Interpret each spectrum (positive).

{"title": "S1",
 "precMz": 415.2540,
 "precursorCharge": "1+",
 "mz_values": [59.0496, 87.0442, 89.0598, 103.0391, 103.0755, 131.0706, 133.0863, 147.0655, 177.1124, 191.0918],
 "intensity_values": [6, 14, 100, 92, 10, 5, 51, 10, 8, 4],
 "assignment": ["C3H7O+", "C4H7O2+", "C4H9O2+ (piece *CCOCCO)", "C4H7O3+", "C5H11O2+", "C6H11O3+", "C6H13O3+ (piece *CCOCCOCCO)", "C6H11O4+", "C8H17O4+ (piece *CCOCCOCCOCCO)", "C8H15O5+"]}
[M+H]+ of C18H38O10, probably Nonaethylene glycol, OCCOCCOCCOCCOCCOCCOCCOCCOCCO. Class: Organooxygen compounds. Elutes at 2.5 min.
Possible structures for C18H38O10 [M+H]+ (probability): Nonaethylene glycol, OCCOCCOCCOCCOCCOCCOCCOCCOCCO: 0.80 | something else: 0.20

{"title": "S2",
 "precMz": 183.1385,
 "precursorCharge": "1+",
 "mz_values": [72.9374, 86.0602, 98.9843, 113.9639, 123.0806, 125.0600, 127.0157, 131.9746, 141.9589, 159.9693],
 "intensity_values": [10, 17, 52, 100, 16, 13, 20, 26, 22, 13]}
Likely formula C11H18O2 ([M+H]+, ion C11H19O2+). Much of the strong signal is not assigned to this ion. Elutes at 3.1 min.

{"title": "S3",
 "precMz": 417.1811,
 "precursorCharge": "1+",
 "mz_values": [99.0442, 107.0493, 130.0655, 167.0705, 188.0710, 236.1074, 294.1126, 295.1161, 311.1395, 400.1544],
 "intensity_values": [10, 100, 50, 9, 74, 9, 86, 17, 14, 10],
 "assignment": ["C5H7O2+", "C7H7O+", "C9H8N+", "C9H11O3+", "C11H10NO2+", "C16H14NO+", "C18H16NO3+", "", "C18H19N2O3+", "C25H22NO4+ (loss of NH3)"]}
Likely formula C25H24N2O4 ([M+H]+, ion C25H25N2O4+). Elutes at 3.3 min.

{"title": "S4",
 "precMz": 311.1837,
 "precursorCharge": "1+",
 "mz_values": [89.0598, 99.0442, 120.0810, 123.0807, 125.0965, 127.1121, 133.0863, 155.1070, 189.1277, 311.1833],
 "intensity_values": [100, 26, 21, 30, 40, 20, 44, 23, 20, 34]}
Fragments with one fitting formula: 155.1070 C9H15O2+, 133.0863 C6H13O3+, 127.1121 C8H15O+, 125.0965 C8H13O+, 123.0807 C8H11O+, 120.0810 C8H10N+, 99.0442 C5H7O2+, 89.0598 C4H9O2+. Possible markers: 133.0863 (polyethylene glycol unit), 120.0810 (phenylalanine immonium), 89.0598 (polyethylene glycol unit). Elutes at 2.8 min.

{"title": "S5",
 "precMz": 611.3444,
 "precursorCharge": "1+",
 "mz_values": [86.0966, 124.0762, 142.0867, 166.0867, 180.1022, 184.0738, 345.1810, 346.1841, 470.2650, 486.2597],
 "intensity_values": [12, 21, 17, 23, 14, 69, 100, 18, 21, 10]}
Fragments with one fitting formula: 142.0867 C7H12NO2+, 124.0762 C7H10NO+, 86.0966 C5H12N+. Elutes at 3.1 min.

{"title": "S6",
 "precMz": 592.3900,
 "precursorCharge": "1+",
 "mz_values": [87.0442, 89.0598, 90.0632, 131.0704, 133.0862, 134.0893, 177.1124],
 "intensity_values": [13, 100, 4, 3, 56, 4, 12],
 "assignment": ["C4H7O2+", "C4H9O2+", "", "", "C6H13O3+", "", "C8H17O4+"]}
Likely formula C26H54O13 ([M+NH4]+, ion C26H58NO13+). Elutes at 2.7 min.
Possible structures for C26H54O13 [M+NH4]+ (probability): CCOCCOCCOCCOCCOCCOCCOCCOCCOCCOCCOCCOCCO: 0.43 | OCCOCCOCCOCCOCCOCCCCOCCOCCOCCOCCOCCOCCO: 0.05 | something else: 0.52

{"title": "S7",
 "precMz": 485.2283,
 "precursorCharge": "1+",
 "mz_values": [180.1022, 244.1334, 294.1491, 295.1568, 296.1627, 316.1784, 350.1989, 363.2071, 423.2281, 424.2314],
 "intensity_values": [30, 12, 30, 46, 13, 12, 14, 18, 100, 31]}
No confident match or formula. Elutes at 2.6 min.

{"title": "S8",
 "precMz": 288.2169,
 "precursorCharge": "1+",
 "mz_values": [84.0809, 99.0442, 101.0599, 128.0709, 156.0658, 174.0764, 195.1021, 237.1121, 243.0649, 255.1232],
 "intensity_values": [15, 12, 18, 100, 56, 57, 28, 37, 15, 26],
 "assignment": ["", "C5H7O2+", "C5H9O2+", "", "C7H10NO3+", "C7H12NO4+", "", "", "", ""]}
Best ion formula, uncertain: C15H30NO4+. This scan alone may not settle the call. Elutes at 2.7 min.

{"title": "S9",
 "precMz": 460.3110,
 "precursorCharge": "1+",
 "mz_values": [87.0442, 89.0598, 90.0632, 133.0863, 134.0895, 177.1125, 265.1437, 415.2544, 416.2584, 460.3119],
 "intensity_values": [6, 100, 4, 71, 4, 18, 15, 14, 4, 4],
 "assignment": ["C4H7O2+", "C4H9O2+", "", "C6H13O3+", "", "C8H17O4+", "", "C18H39O10+ (loss of C2H7N)", "", "C20H46NO10+ (precursor)"]}
[M+NH4]+ of C20H42O10; best candidate, uncertain: PEG-10EO, CCOCCOCCOCCOCCOCCOCCOCCOCCOCCO. Elutes at 2.5 min.
Possible structures for C20H42O10 [M+NH4]+ (probability): PEG-10EO, CCOCCOCCOCCOCCOCCOCCOCCOCCOCCO: 0.54 | something else: 0.46

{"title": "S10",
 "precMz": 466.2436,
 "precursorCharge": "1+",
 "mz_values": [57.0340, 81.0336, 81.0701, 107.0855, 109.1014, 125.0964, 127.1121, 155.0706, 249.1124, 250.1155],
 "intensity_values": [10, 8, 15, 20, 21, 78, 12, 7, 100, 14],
 "assignment": ["C3H5O+", "C5H5O+", "C6H9+", "C8H11+", "C8H13+", "C8H13O+", "C8H15O+", "C8H11O3+", "C14H17O4+", ""]}
Best ion formula, uncertain: C24H36NO8+. This scan alone may not settle the call. Elutes at 2.9 min.

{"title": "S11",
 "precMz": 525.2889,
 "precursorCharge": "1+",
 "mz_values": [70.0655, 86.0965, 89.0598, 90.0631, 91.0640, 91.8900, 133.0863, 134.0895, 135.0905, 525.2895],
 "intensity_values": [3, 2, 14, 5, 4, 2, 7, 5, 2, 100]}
Fragments with one fitting formula: 133.0863 C6H13O3+, 89.0598 C4H9O2+, 86.0965 C5H12N+, 70.0655 C4H8N+. Possible markers: 133.0863 (polyethylene glycol unit), 89.0598 (polyethylene glycol unit), 86.0965 (leucine or isoleucine immonium). Elutes at 2.7 min.

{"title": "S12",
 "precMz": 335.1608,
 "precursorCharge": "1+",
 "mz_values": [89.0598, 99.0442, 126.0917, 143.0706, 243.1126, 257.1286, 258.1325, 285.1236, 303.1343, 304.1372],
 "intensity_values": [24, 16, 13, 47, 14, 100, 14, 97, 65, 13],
 "assignment": ["", "C5H7O2+", "C7H12NO+", "C7H11O3+", "C14H15N2O2+ (loss of C3H8O3)", "C15H17N2O2+ (loss of C2H6O3)", "", "C16H17N2O3+ (loss of CH6O2)", "C16H19N2O4+ (loss of CH4O)", ""]}
Likely formula C17H22N2O5 ([M+H]+, ion C17H23N2O5+). Elutes at 3.3 min.

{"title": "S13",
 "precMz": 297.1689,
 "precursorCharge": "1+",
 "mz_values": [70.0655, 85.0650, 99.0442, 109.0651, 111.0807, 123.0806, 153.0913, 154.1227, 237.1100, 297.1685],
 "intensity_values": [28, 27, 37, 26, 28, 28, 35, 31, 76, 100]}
Fragments with one fitting formula: 154.1227 C9H16NO+, 123.0806 C8H11O+, 111.0807 C7H11O+, 109.0651 C7H9O+, 99.0442 C5H7O2+, 85.0650 C5H9O+, 70.0655 C4H8N+. Possible markers: 70.0655 (proline immonium). Elutes at 3.0 min.

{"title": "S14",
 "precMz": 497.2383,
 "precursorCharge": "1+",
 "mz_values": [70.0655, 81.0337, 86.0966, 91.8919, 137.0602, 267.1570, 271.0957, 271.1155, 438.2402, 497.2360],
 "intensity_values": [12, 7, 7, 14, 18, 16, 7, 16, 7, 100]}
Fragments with one fitting formula: 86.0966 C5H12N+, 81.0337 C5H5O+, 70.0655 C4H8N+. Possible markers: 86.0966 (leucine or isoleucine immonium), 70.0655 (proline immonium). Elutes at 2.6 min.

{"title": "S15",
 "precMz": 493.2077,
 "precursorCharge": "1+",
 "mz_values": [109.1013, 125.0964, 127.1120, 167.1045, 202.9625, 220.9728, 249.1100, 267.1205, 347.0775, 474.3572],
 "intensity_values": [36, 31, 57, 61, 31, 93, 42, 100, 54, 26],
 "assignment": ["C8H13+", "C8H13O+", "C8H15O+", "C8H16NaO2+", "C4H4NaO6S+", "C4H6NaO7S+", "", "", "C12H20NaO8S+", ""]}
Best ion formula, uncertain: C20H38NaO10S+. Elutes at 3.3 min.

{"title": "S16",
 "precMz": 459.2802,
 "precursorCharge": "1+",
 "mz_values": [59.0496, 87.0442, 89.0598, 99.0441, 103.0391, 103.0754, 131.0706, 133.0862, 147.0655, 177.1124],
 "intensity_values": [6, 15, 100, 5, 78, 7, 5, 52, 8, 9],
 "assignment": ["C3H7O+", "C4H7O2+", "C4H9O2+ (piece *CCOCCO)", "C5H7O2+", "C4H7O3+", "C5H11O2+", "C6H11O3+", "C6H13O3+ (piece *CCOCCOCCO)", "C6H11O4+", "C8H17O4+ (piece *CCOCCOCCOCCO)"]}
[M+H]+ of C20H42O11, probably decaethylene glycol, OCCOCCOCCOCCOCCOCCOCCOCCOCCOCCO. Elutes at 2.6 min.
Possible structures for C20H42O11 [M+H]+ (probability): decaethylene glycol, OCCOCCOCCOCCOCCOCCOCCOCCOCCOCCO: 0.79 | something else: 0.21

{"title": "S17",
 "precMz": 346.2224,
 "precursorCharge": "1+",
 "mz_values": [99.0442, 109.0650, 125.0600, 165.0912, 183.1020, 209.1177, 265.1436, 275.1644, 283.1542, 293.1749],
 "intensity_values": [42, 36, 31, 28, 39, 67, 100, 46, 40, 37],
 "assignment": ["C5H7O2+", "C7H9O+", "C7H9O2+", "C10H13O2+", "C10H15O3+", "", "C15H21O4+ (loss of C2H11NO2)", "C17H23O3+ (loss of H9NO3)", "C15H23O5+ (loss of C2H9NO)", "C17H25O4+ (loss of 2 H2O + NH3)"]}
Likely formula C17H28O6 ([M+NH4]+, ion C17H32NO6+). Elutes at 2.8 min.

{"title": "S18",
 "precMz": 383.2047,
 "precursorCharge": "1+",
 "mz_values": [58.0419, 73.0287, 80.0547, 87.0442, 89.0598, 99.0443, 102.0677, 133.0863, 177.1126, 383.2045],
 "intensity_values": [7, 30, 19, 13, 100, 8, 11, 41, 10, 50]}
Fragments with one fitting formula: 133.0863 C6H13O3+, 99.0443 C5H7O2+, 89.0598 C4H9O2+, 87.0442 C4H7O2+, 73.0287 C3H5O2+. Possible markers: 133.0863 (polyethylene glycol unit), 89.0598 (polyethylene glycol unit). Elutes at 3.0 min.

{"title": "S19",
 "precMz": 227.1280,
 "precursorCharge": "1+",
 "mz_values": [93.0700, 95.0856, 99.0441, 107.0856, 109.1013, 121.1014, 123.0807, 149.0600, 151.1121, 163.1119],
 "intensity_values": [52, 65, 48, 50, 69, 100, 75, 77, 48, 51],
 "assignment": ["C7H9+", "C7H11+", "C5H7O2+", "C8H11+", "C8H13+", "C9H13+", "C8H11O+", "C9H9O2+ (loss of C3H10O2)", "C10H15O+ (loss of C2H4O3)", "C11H15O+ (loss of CH2O2 + H2O)"]}
Likely formula C12H18O4 ([M+H]+, ion C12H19O4+). Elutes at 3.2 min.

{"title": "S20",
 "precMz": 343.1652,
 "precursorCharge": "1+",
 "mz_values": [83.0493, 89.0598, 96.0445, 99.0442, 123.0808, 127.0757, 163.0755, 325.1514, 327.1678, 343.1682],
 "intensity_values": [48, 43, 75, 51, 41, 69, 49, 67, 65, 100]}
Fragments with one fitting formula: 127.0757 C7H11O2+, 123.0808 C8H11O+, 99.0442 C5H7O2+, 96.0445 C5H6NO+, 89.0598 C4H9O2+, 83.0493 C5H7O+. Possible markers: 89.0598 (polyethylene glycol unit). Elutes at 3.1 min.

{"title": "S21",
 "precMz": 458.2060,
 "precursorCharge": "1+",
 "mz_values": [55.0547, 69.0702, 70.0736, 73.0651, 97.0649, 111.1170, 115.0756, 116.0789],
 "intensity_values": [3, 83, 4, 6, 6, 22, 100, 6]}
Fragments with one fitting formula: 115.0756 C6H11O2+, 111.1170 C8H15+, 97.0649 C6H9O+, 73.0651 C4H9O+, 69.0702 C5H9+. Ranked ion formulas (unconfirmed): C18H36NO10S+, score 0.21. Elutes at 3.4 min.

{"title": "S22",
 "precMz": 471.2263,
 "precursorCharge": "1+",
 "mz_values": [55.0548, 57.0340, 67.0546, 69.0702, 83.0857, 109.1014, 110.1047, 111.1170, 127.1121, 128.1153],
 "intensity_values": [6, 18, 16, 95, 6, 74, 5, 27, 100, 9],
 "assignment": ["C4H7+", "C3H5O+", "C5H7+", "C5H9+", "C6H11+", "C8H13+", "", "C8H15+", "C8H15O+", ""]}
Best ion formula, uncertain: C20H39O10S+. This ion alone may not settle the call. Elutes at 3.2 min.

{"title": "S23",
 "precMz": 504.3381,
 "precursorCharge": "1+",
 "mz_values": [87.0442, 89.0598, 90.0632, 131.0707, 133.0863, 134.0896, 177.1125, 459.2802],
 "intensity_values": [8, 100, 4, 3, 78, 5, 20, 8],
 "assignment": ["C4H7O2+", "C4H9O2+", "", "", "C6H13O3+", "", "C8H17O4+", "C20H43O11+ (loss of C2H7N)"]}
[M+NH4]+ of C22H46O11; best candidate, uncertain: CCOCCOCCOCCOCCOCCOCCOCCOCCOCCOCCO. Elutes at 2.6 min.
Possible structures for C22H46O11 [M+NH4]+ (probability): CCOCCOCCOCCOCCOCCOCCOCCOCCOCCOCCO: 0.64 | OCCOCCOCCOCCOCCCCOCCOCCOCCOCCOCCO: 0.03 | something else: 0.33

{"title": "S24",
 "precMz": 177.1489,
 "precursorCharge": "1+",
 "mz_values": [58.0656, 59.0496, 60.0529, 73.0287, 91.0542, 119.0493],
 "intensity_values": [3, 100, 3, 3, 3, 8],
 "assignment": ["", "C3H7O+", "", "", "", ""]}
Likely formula C9H20O3 ([M+H]+, ion C9H21O3+). Elutes at 3.2 min.
Possible structures for C9H20O3 [M+H]+ (probability): 1-(1-propoxypropan-2-yloxy)propan-2-ol, CCCOCC(C)OCC(C)O: 0.21 | something else: 0.79

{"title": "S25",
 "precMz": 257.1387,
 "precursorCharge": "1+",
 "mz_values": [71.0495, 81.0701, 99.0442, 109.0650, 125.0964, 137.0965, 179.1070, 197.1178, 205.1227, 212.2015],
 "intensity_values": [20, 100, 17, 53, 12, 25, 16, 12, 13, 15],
 "assignment": ["C4H7O+", "C6H9+", "C5H7O2+", "C7H9O+", "C8H13O+", "C9H13O+", "C11H15O2+ (loss of C2H6O3)", "C11H17O3+ (loss of C2H4O2)", "", ""]}
The ion is C13H21O5+. This scan alone may not settle the call. Elutes at 3.1 min.

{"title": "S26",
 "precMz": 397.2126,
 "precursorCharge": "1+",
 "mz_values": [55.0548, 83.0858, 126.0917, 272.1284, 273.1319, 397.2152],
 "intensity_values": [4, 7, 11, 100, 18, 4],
 "assignment": ["C4H7+", "C6H11+", "C7H12NO+", "C16H18NO3+", "", "C23H29N2O4+ (precursor)"]}
Best ion formula, uncertain: C23H29N2O4+. Elutes at 3.1 min.

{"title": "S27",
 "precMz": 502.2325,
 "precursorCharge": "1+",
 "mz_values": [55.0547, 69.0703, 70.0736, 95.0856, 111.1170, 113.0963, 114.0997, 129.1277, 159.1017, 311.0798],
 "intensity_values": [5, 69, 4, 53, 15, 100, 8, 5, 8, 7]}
Fragments with one fitting formula: 159.1017 C8H15O3+, 113.0963 C7H13O+, 111.1170 C8H15+, 95.0856 C7H11+, 69.0703 C5H9+, 55.0547 C4H7+. Ranked ion formulas (unconfirmed): C20H40NO11S+, score 0.12. Elutes at 3.3 min.

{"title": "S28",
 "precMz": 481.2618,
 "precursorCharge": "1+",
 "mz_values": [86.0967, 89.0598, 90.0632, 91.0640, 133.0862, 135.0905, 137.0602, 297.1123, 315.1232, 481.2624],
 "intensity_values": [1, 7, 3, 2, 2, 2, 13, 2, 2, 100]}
Fragments with one fitting formula: 133.0862 C6H13O3+, 89.0598 C4H9O2+, 86.0967 C5H12N+. Possible markers: 133.0862 (polyethylene glycol unit), 89.0598 (polyethylene glycol unit). Elutes at 2.6 min.

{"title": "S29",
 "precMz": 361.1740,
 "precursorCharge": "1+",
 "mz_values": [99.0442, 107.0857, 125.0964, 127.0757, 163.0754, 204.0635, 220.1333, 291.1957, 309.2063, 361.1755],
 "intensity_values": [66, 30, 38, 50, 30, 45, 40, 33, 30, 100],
 "assignment": ["C5H7O2+", "C8H11+", "C8H13O+", "C7H11O2+", "C10H11O2+", "C9H11NNaO3+", "C13H18NO2+", "", "", "C17H26N2NaO5+ (precursor)"]}
Best ion formula, uncertain: C17H26N2NaO5+. This ion alone may not settle the call. Elutes at 3.1 min.

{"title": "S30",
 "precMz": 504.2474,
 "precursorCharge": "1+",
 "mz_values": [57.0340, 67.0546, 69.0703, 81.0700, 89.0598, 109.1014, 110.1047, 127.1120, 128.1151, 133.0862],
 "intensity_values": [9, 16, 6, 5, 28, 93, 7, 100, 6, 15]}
Fragments with one fitting formula: 133.0862 C6H13O3+, 127.1120 C8H15O+, 109.1014 C8H13+, 89.0598 C4H9O2+, 69.0703 C5H9+, 67.0546 C5H7+, 57.0340 C3H5O+. Possible markers: 89.0598 (polyethylene glycol unit). Elutes at 2.9 min.

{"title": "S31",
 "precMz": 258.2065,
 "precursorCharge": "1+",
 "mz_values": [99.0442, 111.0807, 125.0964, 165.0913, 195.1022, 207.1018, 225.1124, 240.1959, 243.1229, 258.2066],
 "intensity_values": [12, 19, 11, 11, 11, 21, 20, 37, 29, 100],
 "assignment": ["C5H7O2+", "C7H11O+", "C8H13O+", "", "", "", "", "C14H26NO2+ (loss of H2O)", "", "C14H28NO3+ (precursor)"]}
Likely formula C14H27NO3 ([M+H]+, ion C14H28NO3+). Elutes at 2.6 min.

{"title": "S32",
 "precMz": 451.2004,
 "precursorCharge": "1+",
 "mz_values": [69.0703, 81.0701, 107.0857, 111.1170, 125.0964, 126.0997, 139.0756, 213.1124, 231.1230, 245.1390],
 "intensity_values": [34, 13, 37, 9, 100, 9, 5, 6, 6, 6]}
Fragments with one fitting formula: 125.0964 C8H13O+, 111.1170 C8H15+, 107.0857 C8H11+, 81.0701 C6H9+, 69.0703 C5H9+. Ranked ion formulas (unconfirmed): C20H37O7P2+, score 0.31. Elutes at 3.4 min.

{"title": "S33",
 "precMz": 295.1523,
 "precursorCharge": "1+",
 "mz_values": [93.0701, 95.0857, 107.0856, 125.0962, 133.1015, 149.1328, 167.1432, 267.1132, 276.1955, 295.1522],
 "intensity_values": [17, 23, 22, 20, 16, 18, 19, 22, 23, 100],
 "assignment": ["C7H9+", "C7H11+", "C8H11+", "C8H13O+", "C10H13+", "C11H17+", "C11H19O+", "", "", "C14H24NaO5+ (precursor)"]}
The ion is C14H24NaO5+. This ion alone may not settle the call. Elutes at 3.3 min.

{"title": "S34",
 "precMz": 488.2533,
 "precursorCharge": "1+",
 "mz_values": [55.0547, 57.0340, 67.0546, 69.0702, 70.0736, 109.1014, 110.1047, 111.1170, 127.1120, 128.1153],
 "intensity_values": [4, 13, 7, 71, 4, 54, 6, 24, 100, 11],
 "assignment": ["", "C3H5O+", "C5H7+", "C5H9+", "", "C8H13+", "", "C8H15+", "C8H15O+", ""]}
Best ion formula, uncertain: C20H42NO10S+. This ion alone may not settle the call. Elutes at 3.2 min.

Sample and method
Source: Homo sapiens
MS platform: Q Exactive
Study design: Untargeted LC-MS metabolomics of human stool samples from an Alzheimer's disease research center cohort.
Material: stool
Project: U19 Stanford ADRC Samples
